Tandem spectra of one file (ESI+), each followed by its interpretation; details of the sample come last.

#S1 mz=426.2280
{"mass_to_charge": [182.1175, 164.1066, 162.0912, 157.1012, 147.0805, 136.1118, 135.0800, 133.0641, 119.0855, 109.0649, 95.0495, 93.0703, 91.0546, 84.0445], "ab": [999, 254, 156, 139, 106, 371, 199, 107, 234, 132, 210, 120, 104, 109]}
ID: Small ions: 157.1012 C12H13+, 136.1118 C9H14N+, 119.0855 C9H11+, 109.0649 C7H9O+, 95.0495 C6H7O+, 93.0703 C7H9+, 91.0546 C7H7+, 84.0445 C4H6NO+. Eluted at 255 s.

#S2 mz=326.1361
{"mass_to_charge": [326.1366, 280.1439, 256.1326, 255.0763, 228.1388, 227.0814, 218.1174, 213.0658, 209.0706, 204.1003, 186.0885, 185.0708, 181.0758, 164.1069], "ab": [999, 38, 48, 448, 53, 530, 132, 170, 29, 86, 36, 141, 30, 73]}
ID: The ion is C17H21NNaO4+. Another ion of the same compound would help confirm this. Eluted at 256 s.

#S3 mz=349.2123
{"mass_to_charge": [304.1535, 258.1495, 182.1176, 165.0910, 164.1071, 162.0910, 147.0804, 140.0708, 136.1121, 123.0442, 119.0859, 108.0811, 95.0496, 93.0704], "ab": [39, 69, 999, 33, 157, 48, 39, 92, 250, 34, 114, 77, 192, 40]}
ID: Ranked ion formulas (unconfirmed): C19H29N2O4+ 0.75. Top candidate: [M+H]+ of C19H28N2O4. Assuming C19H29N2O4+: main product ions: 258.1495 C16H20NO2+, 182.1176 C10H16NO2+, 164.1071 C10H14NO+, 162.0910 C10H12NO+, 140.0708 C7H10NO2+, 136.1121 C9H14N+, 119.0859 C9H11+, 108.0811 C7H10N+, 95.0496 C6H7O+. Eluted at 257 s.

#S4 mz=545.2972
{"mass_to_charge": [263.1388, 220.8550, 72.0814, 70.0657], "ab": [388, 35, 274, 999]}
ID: Ion formula probably C28H41N4O7+. Eluted at 257 s.
Peaks:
- 70.0657 C4H8N+
- 72.0814 C4H10N+
- 263.1388 C14H19N2O3+

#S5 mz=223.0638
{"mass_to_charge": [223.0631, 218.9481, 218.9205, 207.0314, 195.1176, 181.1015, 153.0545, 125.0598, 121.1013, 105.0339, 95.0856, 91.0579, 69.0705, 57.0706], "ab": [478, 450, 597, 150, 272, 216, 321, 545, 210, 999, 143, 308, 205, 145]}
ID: Small ions: 95.0856 C7H11+, 69.0705 C5H9+. Eluted at 259 s.

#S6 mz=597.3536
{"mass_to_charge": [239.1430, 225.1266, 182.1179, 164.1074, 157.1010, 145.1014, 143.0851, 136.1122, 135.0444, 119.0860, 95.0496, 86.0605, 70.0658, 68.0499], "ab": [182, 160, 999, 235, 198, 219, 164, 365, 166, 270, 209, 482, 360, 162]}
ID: Ion formula probably C34H49N2O7+. Eluted at 259 s.
Peaks:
- 68.0499 C4H6N+
- 70.0658 C4H8N+
- 86.0605 C4H8NO+
- 95.0496 C6H7O+
- 119.0860 C9H11+
- 135.0444 C8H7O2+
- 136.1122 C9H14N+
- 143.0851 C11H11+
- 145.1014 C11H13+
- 157.1010 C12H13+
- 164.1074 C10H14NO+
- 182.1179 C10H16NO2+
- 239.1430 C17H19O+

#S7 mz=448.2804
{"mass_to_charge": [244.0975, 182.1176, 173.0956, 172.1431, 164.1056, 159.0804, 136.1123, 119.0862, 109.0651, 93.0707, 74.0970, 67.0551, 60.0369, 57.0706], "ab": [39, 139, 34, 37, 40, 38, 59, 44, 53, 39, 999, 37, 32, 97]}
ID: Small ions: 136.1123 C9H14N+, 109.0651 C7H9O+, 74.0970 C4H12N+, 57.0706 C4H9+. Eluted at 262 s.

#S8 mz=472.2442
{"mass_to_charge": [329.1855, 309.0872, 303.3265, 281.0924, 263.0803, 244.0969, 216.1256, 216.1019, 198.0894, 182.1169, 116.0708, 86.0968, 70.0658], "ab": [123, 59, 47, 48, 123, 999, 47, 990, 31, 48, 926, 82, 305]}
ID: Ion formula probably C25H34N3O6+. Eluted at 263 s.
Peaks:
- 70.0658 C4H8N+
- 86.0968 C5H12N+
- 116.0708 C5H10NO2+
- 182.1169 C10H16NO2+
- 216.1019 C13H14NO2+
- 244.0969 C14H14NO3+
- 263.0803 C13H13NO5+•
- 281.0924 C16H13N2O3+
- 329.1855 C19H25N2O3+

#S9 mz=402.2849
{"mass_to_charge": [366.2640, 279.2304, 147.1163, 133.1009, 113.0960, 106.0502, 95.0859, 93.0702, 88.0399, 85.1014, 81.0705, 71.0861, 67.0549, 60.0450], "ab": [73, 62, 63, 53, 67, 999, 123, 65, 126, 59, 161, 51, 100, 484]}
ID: Ion C21H40NO6+, likely [M+H]+ of C21H39NO6; structure open. Eluted at 264 s.
Peaks:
- 60.0450 C2H6NO+
- 67.0549 C5H7+
- 71.0861 C5H11+
- 81.0705 C6H9+
- 85.1014 C6H13+
- 88.0399 C3H6NO2+
- 93.0702 C7H9+
- 95.0859 C7H11+
- 106.0502 C3H8NO3+
- 113.0960 C7H13O+
- 133.1009 C10H13+
- 147.1163 C11H15+
- 366.2640 C21H36NO4+ (2 H2O lost)

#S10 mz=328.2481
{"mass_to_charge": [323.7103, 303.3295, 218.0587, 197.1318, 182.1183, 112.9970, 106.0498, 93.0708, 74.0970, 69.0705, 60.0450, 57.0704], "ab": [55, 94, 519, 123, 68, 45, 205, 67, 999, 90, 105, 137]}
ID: A weak lead: FA 15:1 amide of serine, C18H33NO4, [M+H]+. Eluted at 266 s.
Peaks:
- 57.0704 C4H9+
- 60.0450 C2H6NO+
- 69.0705 C5H9+
- 74.0970 C4H12N+
- 93.0708 C7H9+
- 106.0498 C3H8NO3+
- 182.1183 C10H16NO2+

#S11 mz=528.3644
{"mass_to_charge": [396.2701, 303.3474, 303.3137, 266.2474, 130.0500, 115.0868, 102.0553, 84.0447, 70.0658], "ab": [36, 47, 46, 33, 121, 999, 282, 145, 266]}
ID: Ion C27H50N3O7+, likely [M+H]+ of C27H49N3O7; structure open. Likely class: Carboxylic acids and derivatives. Eluted at 267 s.
Peaks:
- 70.0658 C4H8N+
- 84.0447 C4H6NO+
- 102.0553 C4H8NO2+
- 115.0868 C5H11N2O+
- 130.0500 C5H8NO3+

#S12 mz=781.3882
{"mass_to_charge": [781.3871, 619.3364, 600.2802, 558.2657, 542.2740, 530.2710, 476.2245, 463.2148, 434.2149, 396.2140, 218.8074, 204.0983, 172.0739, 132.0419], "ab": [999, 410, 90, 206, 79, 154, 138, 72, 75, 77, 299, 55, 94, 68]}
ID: Mass differences fit C6H10O5 to 619.3364. Eluted at 267 s.

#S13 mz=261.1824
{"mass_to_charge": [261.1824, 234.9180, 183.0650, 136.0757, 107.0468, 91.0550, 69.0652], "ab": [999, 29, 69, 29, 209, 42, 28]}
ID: Ion formula probably C15H26NaO2+. Eluted at 267 s.
Peaks:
- 91.0550 C7H7+
- 107.0468 C5H8NaO+
- 261.1824 C15H26NaO2+ precursor
Chance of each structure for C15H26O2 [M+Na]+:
- propan-2-yl 2-(4-tert-butylcyclohexen-1-yl)acetate, CC(C)OC(=O)CC1=CCC(C(C)(C)C)CC1, p=0.10
- [(5Z,7E)-dodeca-5,7-dienyl] propanoate, CCCCC=CC=CCCCCOC(=O)CC, p=0.03
- not listed, p=0.87

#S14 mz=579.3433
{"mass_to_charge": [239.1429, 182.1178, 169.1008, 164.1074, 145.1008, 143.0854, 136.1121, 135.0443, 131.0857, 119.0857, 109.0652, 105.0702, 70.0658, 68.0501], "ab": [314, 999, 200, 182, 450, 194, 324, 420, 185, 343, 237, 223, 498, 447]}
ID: Ion formula probably C34H47N2O6+. Eluted at 267 s.
Peaks:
- 68.0501 C4H6N+
- 70.0658 C4H8N+
- 105.0702 C8H9+
- 109.0652 C7H9O+
- 119.0857 C9H11+
- 131.0857 C10H11+
- 135.0443 C8H7O2+
- 136.1121 C9H14N+
- 143.0854 C11H11+
- 145.1008 C11H13+
- 164.1074 C10H14NO+
- 169.1008 C13H13+
- 182.1178 C10H16NO2+
- 239.1429 C17H19O+

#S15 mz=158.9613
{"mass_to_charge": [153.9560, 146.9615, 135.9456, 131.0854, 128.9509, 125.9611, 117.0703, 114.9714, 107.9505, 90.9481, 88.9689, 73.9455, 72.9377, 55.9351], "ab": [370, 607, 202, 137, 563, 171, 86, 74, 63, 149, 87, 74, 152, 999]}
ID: Likely inorganic or metal-containing ion. Eluted at 268 s.

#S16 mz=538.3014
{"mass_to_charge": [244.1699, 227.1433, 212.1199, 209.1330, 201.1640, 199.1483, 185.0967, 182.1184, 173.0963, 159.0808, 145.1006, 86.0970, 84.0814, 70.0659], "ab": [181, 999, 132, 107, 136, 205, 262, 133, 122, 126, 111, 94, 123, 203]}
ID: Ranked ion formulas (unconfirmed): C28H44NO9+ 0.73. Assuming C28H44NO9+: fragments: 244.1699 C16H22NO+, 227.1433 C16H19O+, 209.1330 C16H17+, 201.1640 C15H21+, 199.1483 C15H19+, 185.0967 C13H13O+, 182.1184 C10H16NO2+, 173.0963 C12H13O+, 159.0808 C11H11O+, 145.1006 C11H13+. Eluted at 268 s.

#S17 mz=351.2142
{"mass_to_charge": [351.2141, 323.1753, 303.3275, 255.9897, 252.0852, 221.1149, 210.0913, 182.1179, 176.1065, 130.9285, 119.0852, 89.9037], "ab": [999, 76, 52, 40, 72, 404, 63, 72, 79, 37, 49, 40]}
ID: Ion formula probably C18H32NaO5+. Another ion of the same compound would help confirm this. Eluted at 269 s.
Peaks:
- 119.0852 C9H11+
- 221.1149 C11H18NaO3+
- 351.2141 C18H32NaO5+ precursor

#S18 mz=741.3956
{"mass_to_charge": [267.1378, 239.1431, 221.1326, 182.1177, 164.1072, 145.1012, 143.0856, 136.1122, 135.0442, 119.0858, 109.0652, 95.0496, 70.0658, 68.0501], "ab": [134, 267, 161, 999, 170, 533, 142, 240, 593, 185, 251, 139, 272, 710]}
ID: Small ions: 164.1072 C10H14NO+, 145.1012 C11H13+, 143.0856 C11H11+, 136.1122 C9H14N+, 119.0858 C9H11+, 109.0652 C7H9O+, 95.0496 C6H7O+, 70.0658 C4H8N+, 68.0501 C4H6N+. Ranked ion formulas (unconfirmed): C40H57N2O11+ 0.21. Eluted at 269 s.

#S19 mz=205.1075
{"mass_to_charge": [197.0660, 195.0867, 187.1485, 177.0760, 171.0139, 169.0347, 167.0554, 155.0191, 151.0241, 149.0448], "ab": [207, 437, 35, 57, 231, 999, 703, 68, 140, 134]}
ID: Mass differences fit C4H8 to 149.0448. Small ions: 149.0448 C5H9O5+. Eluted at 270 s.

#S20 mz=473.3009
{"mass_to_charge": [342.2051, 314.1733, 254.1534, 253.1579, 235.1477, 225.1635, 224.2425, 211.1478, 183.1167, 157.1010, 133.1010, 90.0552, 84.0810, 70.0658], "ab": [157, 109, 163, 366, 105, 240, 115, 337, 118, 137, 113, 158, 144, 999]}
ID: Small ions: 157.1010 C12H13+, 133.1010 C10H13+, 90.0552 C3H8NO2+, 84.0810 C5H10N+, 70.0658 C4H8N+. Eluted at 275 s.

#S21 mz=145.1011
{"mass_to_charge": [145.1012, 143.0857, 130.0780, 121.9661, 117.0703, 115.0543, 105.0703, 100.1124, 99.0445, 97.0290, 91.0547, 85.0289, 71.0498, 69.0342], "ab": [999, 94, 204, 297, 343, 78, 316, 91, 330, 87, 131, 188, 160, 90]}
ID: Ion formula probably C11H13+. A better scan would help confirm this. Eluted at 275 s.

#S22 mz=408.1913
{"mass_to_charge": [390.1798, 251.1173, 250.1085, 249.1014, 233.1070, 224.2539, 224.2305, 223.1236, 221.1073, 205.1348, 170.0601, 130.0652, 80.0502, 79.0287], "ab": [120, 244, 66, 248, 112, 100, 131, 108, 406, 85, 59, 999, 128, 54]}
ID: Ion C23H26N3O4+, likely [M+H]+ of C23H25N3O4; structure open. Eluted at 275 s.
Peaks:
- 79.0287 C4H3N2+
- 80.0502 C5H6N+
- 130.0652 C9H8N+
- 170.0601 C11H8NO+
- 205.1348 C12H17N2O+
- 221.1073 C15H13N2+
- 223.1236 C15H15N2+
- 233.1070 C16H13N2+
- 250.1085 C13H16NO4+

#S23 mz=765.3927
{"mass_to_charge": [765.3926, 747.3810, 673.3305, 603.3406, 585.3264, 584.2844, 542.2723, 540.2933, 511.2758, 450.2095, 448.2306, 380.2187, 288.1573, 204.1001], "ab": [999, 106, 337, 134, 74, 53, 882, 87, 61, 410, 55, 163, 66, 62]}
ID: [M+Na]+ of C40H58N2O11; a weak lead is CC(C=CC=CC=CCNC(=O)C(CC(C)C)OC1OC(CO)C(O)C(O)C1O)=CC=CC=C(C)C(O)CC(=O)NC(C)=CC=CC=CC(C)C(=O)O or something close to it. Likely class: Fatty Acyls. Eluted at 277 s.
Peaks:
- 204.1001 C10H15NNaO2+
- 288.1573 C15H23NNaO3+
- 448.2306 C22H35NNaO7+
- 450.2095 C21H33NNaO8+
- 540.2933 C29H43NNaO7+
- 542.2723 C28H41NNaO8+
- 603.3406 C34H48N2NaO6+
- 673.3305 C33H50N2NaO11+ (C7H8 lost)
- 765.3926 C40H58N2NaO11+ precursor
Chance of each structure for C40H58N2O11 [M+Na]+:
- CC(C=CC=CC=CCNC(=O)C(CC(C)C)OC1OC(CO)C(O)C(O)C1O)=CC=CC=C(C)C(O)CC(=O)NC(C)=CC=CC=CC(C)C(=O)O, p=0.53
- not listed, p=0.47

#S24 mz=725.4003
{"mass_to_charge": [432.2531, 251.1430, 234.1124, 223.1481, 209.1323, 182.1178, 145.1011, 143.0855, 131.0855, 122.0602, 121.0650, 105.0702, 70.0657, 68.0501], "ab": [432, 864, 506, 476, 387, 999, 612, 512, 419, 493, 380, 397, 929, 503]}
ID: Ion formula probably C40H57N2O10+. Eluted at 277 s.
Peaks:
- 68.0501 C4H6N+
- 70.0657 C4H8N+
- 105.0702 C8H9+
- 121.0650 C8H9O+
- 122.0602 C7H8NO+
- 131.0855 C10H11+
- 143.0855 C11H11+
- 145.1011 C11H13+
- 182.1178 C10H16NO2+
- 209.1323 C16H17+
- 223.1481 C17H19+
- 234.1124 C13H16NO3+
- 251.1430 C18H19O+
- 432.2531 C28H34NO3+

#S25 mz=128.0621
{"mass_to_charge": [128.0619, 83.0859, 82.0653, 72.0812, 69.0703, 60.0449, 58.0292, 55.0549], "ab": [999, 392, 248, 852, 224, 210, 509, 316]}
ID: Unassigned. Eluted at 279 s.

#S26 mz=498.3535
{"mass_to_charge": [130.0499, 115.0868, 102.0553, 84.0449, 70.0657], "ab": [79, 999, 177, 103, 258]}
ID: Ion formula probably C26H48N3O6+. Eluted at 280 s.
Peaks:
- 70.0657 C4H8N+
- 84.0449 C4H6NO+
- 102.0553 C4H8NO2+
- 115.0868 C5H11N2O+
- 130.0499 C5H8NO3+

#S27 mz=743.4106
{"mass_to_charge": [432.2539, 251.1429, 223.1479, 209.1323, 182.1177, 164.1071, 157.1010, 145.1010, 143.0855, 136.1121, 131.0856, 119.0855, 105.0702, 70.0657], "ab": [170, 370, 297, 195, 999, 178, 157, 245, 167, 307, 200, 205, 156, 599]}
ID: Ion formula probably C40H59N2O11+. Eluted at 280 s.
Peaks:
- 70.0657 C4H8N+
- 105.0702 C8H9+
- 119.0855 C9H11+
- 131.0856 C10H11+
- 136.1121 C9H14N+
- 143.0855 C11H11+
- 145.1010 C11H13+
- 157.1010 C12H13+
- 164.1071 C10H14NO+
- 182.1177 C10H16NO2+
- 209.1323 C16H17+
- 223.1479 C17H19+
- 251.1429 C18H19O+
- 432.2539 C28H34NO3+

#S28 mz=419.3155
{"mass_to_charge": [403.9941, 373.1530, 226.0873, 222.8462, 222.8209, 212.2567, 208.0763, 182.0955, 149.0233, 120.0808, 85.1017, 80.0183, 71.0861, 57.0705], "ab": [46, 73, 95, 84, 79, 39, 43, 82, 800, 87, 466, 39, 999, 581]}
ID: Ion C26H43O4+, likely [M+H]+ of C26H42O4; structure open. Likely class: Benzene and substituted derivatives. Eluted at 280 s.
Peaks:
- 57.0705 C4H9+
- 71.0861 C5H11+
- 85.1017 C6H13+
- 149.0233 C8H5O3+
Chance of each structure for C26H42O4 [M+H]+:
- Diisononyl phthalate, CC(C)CCCCCCOC(=O)c1ccccc1C(=O)OCCCCCCC(C)C, p=0.30
- Bis(3,5,5-trimethylhexyl) phthalate, CC(CCOC(=O)c1ccccc1C(=O)OCCC(C)CC(C)(C)C)CC(C)(C)C, p=0.05
- bis(2,4-dimethylheptyl) benzene-1,2-dicarboxylate, CCCC(C)CC(C)COC(=O)c1ccccc1C(=O)OCC(C)CC(C)CCC, p=0.03
- not listed, p=0.62

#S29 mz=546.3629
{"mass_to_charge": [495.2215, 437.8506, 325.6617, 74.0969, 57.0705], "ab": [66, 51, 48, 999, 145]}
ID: Small ions: 74.0969 C4H12N+, 57.0705 C4H9+. Ranked ion formulas (unconfirmed): C28H52NO9+ 0.37. Eluted at 283 s.

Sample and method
Listed for the study as a whole: Botrytis cinerea, Bacillus subtilis
Mass spectrometer: Q Exactive HF
Method: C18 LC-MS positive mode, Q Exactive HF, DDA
Dataset: Botrytis-Bacillus - Interaction
MassIVE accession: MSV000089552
